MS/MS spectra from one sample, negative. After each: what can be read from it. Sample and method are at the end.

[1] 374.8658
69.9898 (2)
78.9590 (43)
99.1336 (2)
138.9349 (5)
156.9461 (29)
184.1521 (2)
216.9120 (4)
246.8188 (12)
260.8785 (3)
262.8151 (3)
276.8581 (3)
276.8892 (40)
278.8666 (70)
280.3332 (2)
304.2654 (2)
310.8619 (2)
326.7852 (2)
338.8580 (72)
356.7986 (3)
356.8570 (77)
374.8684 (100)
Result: Likely inorganic or metal-containing ion. The spectrum may be mixed. Observed at 14.1 min. Energy setting: 40.

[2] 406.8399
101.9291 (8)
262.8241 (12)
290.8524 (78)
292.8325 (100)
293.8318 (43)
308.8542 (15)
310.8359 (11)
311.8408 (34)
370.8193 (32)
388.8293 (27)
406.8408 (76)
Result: Likely inorganic or metal-containing ion. Observed at 14.1 min. Energy setting: 40.

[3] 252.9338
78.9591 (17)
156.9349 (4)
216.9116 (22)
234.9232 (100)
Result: Likely inorganic or metal-containing ion. Observed at 14.1 min. Energy setting: 40.

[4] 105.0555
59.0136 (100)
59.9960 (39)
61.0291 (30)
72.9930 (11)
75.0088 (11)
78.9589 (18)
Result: Tentatively Diethylene glycol, OCCOCCO or a related isomer (C4H10O3, [M-H]-). Likely class: Organooxygen compounds. Observed at 14.1 min. Energy setting: 40.
Peak formulas, by exact mass: 75.0088: C2H3O3- (loss of C2H6); 61.0291: C2H5O2- (loss of C2H4O); 59.0136: C2H3O2- (loss of C2H6O)
Chance of each structure for C4H10O3 [M-H]-: 49% Diethylene glycol, OCCOCCO; 51% not listed

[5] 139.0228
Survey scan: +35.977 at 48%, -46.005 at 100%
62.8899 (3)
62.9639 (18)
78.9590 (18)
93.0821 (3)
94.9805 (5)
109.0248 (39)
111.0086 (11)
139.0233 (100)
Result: Ion formula probably C6H4NO3-. The selected precursor is its M+1 isotope peak. Observed at 14.1 min. Energy setting: 40.

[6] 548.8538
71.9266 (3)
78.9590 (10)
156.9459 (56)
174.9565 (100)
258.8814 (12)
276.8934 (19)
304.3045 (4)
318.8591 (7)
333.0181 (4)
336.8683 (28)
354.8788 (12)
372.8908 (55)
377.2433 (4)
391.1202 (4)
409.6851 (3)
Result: Likely inorganic or metal-containing ion. The spectrum may be mixed. Observed at 14.1 min. Energy setting: 40.

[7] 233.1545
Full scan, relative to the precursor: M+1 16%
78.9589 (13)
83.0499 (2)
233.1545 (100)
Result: Ion formula probably C15H21O2-. Observed at 14.1 min. Energy setting: 40.

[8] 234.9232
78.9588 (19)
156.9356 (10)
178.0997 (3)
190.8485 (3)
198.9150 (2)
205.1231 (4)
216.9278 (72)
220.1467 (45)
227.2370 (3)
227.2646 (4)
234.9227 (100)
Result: Likely inorganic or metal-containing ion. The spectrum may be mixed. Observed at 14.1 min. Energy setting: 40.

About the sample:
Instrument: Thermo Q Exactive HF-X Orbitrap
Study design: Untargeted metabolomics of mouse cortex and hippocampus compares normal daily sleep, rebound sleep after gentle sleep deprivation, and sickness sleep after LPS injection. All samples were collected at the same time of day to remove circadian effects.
Method: data-dependent MS/MS, negative mode
Run type: pooled QC
Run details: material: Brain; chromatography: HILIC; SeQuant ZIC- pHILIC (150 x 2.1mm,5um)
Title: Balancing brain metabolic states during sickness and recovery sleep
